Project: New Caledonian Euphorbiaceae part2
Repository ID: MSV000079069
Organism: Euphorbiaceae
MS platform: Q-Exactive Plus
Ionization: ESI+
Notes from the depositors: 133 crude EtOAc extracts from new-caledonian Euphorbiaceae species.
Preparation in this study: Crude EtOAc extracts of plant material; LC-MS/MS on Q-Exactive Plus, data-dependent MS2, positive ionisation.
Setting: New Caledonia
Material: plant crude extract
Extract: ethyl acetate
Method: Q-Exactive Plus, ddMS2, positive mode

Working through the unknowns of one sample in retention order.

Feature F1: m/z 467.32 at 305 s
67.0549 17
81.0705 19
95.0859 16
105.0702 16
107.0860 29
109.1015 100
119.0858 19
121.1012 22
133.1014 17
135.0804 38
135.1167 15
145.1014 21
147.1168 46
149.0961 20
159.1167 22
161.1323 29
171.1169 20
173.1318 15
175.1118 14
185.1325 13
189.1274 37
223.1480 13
Low-mass fragments fit 171.1169 C13H15+, 161.1323 C12H17+, 159.1167 C12H15+, 149.0961 C10H13O+, 147.1168 C11H15+, 145.1014 C11H13+, 135.1167 C10H15+, 135.0804 C9H11O+, 133.1014 C10H13+, 119.0858 C9H11+, 109.1015 C8H13+, 107.0860 C8H11+, 105.0702 C8H9+, 95.0859 C7H11+, 81.0705 C6H9+, 67.0549 C5H7+.

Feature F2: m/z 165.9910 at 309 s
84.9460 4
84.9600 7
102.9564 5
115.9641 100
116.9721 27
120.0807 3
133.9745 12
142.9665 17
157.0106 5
Reads as inorganic or metal-containing ion. (p = 0.80)

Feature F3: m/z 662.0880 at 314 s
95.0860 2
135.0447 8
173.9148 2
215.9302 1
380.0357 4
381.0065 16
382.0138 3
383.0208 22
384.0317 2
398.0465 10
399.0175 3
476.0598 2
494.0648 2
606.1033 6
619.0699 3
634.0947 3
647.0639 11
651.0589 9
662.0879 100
Low-mass fragments fit 95.0860 C7H11+.

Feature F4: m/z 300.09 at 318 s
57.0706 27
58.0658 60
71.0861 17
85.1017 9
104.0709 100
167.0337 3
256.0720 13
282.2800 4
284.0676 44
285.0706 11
Low-mass fragments fit 104.0709 C4H10NO2+, 85.1017 C6H13+, 71.0861 C5H11+, 58.0658 C3H8N+, 57.0706 C4H9+.

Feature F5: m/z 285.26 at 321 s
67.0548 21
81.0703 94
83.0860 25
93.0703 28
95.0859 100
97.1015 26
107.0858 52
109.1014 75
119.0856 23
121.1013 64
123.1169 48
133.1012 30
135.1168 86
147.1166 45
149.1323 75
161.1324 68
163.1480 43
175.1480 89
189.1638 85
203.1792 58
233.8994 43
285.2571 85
Low-mass fragments fit 97.1015 C7H13+, 95.0859 C7H11+, 93.0703 C7H9+, 83.0860 C6H11+, 81.0703 C6H9+, 67.0548 C5H7+.

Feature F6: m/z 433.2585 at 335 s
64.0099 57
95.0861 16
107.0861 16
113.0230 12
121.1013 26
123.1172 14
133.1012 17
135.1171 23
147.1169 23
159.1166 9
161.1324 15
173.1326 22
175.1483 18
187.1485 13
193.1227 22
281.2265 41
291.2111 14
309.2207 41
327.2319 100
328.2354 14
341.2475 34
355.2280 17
Low-mass fragments fit 173.1326 C13H17+, 161.1324 C12H17+, 159.1166 C12H15+, 147.1169 C11H15+, 135.1171 C10H15+, 133.1012 C10H13+, 123.1172 C9H15+, 113.0230 C5H5O3+, 107.0861 C8H11+, 95.0861 C7H11+.

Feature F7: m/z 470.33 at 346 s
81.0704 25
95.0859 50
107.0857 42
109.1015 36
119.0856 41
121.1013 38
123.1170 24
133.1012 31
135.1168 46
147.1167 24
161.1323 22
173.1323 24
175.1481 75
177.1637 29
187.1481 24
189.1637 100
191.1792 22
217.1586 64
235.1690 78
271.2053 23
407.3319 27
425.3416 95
Low-mass fragments fit 173.1323 C13H17+, 161.1323 C12H17+, 147.1167 C11H15+, 135.1168 C10H15+, 133.1012 C10H13+, 123.1170 C9H15+, 119.0856 C9H11+, 109.1015 C8H13+, 107.0857 C8H11+, 95.0859 C7H11+, 81.0704 C6H9+.

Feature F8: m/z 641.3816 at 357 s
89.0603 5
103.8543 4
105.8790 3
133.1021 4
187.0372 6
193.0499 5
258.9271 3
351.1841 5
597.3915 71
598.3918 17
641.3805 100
Low-mass fragments fit 89.0603 C4H9O2+.

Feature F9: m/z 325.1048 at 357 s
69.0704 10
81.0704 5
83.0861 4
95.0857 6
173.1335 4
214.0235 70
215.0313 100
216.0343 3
Low-mass fragments fit 95.0857 C7H11+, 69.0704 C5H9+.

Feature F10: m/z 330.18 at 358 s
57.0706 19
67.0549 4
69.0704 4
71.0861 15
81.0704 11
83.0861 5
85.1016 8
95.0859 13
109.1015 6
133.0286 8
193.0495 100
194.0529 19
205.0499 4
Low-mass fragments fit 109.1015 C8H13+, 95.0859 C7H11+, 85.1016 C6H13+, 81.0704 C6H9+, 71.0861 C5H11+, 57.0706 C4H9+.

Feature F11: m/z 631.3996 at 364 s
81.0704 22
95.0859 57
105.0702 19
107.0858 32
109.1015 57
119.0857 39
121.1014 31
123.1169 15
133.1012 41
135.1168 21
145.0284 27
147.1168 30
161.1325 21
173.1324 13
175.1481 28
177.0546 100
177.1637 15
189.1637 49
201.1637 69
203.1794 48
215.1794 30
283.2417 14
Low-mass fragments fit 173.1324 C13H17+, 161.1325 C12H17+, 147.1168 C11H15+, 135.1168 C10H15+, 133.1012 C10H13+, 123.1169 C9H15+, 119.0857 C9H11+, 109.1015 C8H13+, 107.0858 C8H11+, 105.0702 C8H9+, 95.0859 C7H11+, 81.0704 C6H9+.

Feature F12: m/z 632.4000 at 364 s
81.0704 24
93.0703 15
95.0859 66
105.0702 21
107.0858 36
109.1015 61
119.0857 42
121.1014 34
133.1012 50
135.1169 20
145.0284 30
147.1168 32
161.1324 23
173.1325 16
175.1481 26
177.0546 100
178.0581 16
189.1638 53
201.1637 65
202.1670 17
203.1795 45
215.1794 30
Low-mass fragments fit 173.1325 C13H17+, 161.1324 C12H17+, 147.1168 C11H15+, 135.1169 C10H15+, 133.1012 C10H13+, 119.0857 C9H11+, 109.1015 C8H13+, 107.0858 C8H11+, 105.0702 C8H9+, 95.0859 C7H11+, 93.0703 C7H9+, 81.0704 C6H9+.

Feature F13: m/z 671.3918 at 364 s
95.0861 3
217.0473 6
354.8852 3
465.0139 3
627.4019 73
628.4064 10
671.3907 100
No confident match or formula.

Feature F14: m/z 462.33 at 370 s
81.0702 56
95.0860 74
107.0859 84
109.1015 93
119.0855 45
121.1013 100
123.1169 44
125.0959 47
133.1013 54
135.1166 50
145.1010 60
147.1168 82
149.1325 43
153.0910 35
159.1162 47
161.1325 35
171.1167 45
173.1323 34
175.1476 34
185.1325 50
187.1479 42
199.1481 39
Low-mass fragments fit 173.1323 C13H17+, 171.1167 C13H15+, 161.1325 C12H17+, 149.1325 C11H17+, 147.1168 C11H15+, 145.1010 C11H13+, 135.1166 C10H15+, 133.1013 C10H13+, 123.1169 C9H15+, 119.0855 C9H11+, 109.1015 C8H13+, 107.0859 C8H11+, 95.0860 C7H11+, 81.0702 C6H9+.

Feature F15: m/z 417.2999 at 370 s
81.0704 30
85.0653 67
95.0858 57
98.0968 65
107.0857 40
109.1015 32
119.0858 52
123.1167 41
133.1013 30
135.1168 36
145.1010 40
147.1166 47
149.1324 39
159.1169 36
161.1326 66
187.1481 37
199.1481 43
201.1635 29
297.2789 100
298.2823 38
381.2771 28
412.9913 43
Low-mass fragments fit 161.1326 C12H17+, 159.1169 C12H15+, 149.1324 C11H17+, 147.1166 C11H15+, 145.1010 C11H13+, 135.1168 C10H15+, 133.1013 C10H13+, 123.1167 C9H15+, 119.0858 C9H11+, 109.1015 C8H13+, 107.0857 C8H11+, 98.0968 C6H12N+, 95.0858 C7H11+, 85.0653 C5H9O+, 81.0704 C6H9+.

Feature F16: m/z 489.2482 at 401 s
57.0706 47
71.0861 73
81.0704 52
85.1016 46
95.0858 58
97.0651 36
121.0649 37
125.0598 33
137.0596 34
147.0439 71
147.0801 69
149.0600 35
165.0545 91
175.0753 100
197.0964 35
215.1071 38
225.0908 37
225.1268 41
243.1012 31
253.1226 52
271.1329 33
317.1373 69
Low-mass fragments fit 125.0598 C7H9O2+, 121.0649 C8H9O+, 97.0651 C6H9O+, 95.0858 C7H11+, 85.1016 C6H13+, 81.0704 C6H9+, 71.0861 C5H11+.

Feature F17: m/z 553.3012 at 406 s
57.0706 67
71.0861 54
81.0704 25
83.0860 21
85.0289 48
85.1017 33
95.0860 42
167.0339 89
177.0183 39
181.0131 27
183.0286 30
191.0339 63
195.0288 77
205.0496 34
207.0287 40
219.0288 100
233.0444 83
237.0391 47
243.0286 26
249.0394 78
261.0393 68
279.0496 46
Low-mass fragments fit 95.0860 C7H11+, 85.1017 C6H13+, 85.0289 C4H5O2+, 83.0860 C6H11+, 81.0704 C6H9+, 71.0861 C5H11+, 57.0706 C4H9+.

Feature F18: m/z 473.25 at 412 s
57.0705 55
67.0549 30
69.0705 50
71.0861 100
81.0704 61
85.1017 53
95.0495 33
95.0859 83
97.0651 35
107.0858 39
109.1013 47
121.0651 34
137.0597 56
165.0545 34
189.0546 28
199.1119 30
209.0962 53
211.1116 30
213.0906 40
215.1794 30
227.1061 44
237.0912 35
Low-mass fragments fit 121.0651 C8H9O+, 109.1013 C8H13+, 107.0858 C8H11+, 97.0651 C6H9O+, 95.0859 C7H11+, 95.0495 C6H7O+, 85.1017 C6H13+, 81.0704 C6H9+, 71.0861 C5H11+, 69.0705 C5H9+, 67.0549 C5H7+, 57.0705 C4H9+.

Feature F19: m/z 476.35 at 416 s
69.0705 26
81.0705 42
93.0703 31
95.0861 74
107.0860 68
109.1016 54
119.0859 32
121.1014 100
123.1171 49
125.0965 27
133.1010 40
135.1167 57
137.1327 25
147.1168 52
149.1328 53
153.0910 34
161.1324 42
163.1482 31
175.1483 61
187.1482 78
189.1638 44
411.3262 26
Low-mass fragments fit 163.1482 C12H19+, 161.1324 C12H17+, 149.1328 C11H17+, 147.1168 C11H15+, 137.1327 C10H17+, 135.1167 C10H15+, 133.1010 C10H13+, 125.0965 C8H13O+, 123.1171 C9H15+, 119.0859 C9H11+, 109.1016 C8H13+, 107.0860 C8H11+, 95.0861 C7H11+, 93.0703 C7H9+, 81.0705 C6H9+, 69.0705 C5H9+.

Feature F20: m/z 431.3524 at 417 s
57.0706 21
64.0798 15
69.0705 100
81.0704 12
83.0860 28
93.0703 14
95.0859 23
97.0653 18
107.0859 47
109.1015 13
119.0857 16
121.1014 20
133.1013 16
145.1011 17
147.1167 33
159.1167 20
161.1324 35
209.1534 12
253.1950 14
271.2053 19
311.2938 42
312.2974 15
Low-mass fragments fit 161.1324 C12H17+, 159.1167 C12H15+, 147.1167 C11H15+, 145.1011 C11H13+, 133.1013 C10H13+, 119.0857 C9H11+, 109.1015 C8H13+, 107.0859 C8H11+, 97.0653 C6H9O+, 95.0859 C7H11+, 93.0703 C7H9+, 83.0860 C6H11+, 81.0704 C6H9+, 69.0705 C5H9+, 57.0706 C4H9+.

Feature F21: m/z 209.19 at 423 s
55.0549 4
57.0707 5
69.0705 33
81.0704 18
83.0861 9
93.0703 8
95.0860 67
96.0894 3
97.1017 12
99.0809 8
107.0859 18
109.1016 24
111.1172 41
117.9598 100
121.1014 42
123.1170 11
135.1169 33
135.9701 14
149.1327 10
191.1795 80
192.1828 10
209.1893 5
Low-mass fragments fit 149.1327 C11H17+, 135.1169 C10H15+, 123.1170 C9H15+, 111.1172 C8H15+, 109.1016 C8H13+, 107.0859 C8H11+, 99.0809 C6H11O+, 97.1017 C7H13+, 95.0860 C7H11+, 93.0703 C7H9+, 83.0861 C6H11+, 81.0704 C6H9+, 69.0705 C5H9+.

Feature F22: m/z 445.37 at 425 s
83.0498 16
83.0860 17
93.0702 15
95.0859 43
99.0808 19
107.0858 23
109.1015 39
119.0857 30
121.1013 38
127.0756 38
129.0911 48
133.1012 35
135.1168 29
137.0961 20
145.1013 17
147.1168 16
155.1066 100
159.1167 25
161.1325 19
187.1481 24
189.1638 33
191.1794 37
Low-mass fragments fit 161.1325 C12H17+, 159.1167 C12H15+, 155.1066 C9H15O2+, 147.1168 C11H15+, 145.1013 C11H13+, 137.0961 C9H13O+, 135.1168 C10H15+, 133.1012 C10H13+, 129.0911 C7H13O2+, 127.0756 C7H11O2+, 119.0857 C9H11+, 109.1015 C8H13+, 107.0858 C8H11+, 99.0808 C6H11O+, 95.0859 C7H11+, 93.0702 C7H9+, 83.0860 C6H11+, 83.0498 C5H7O+.
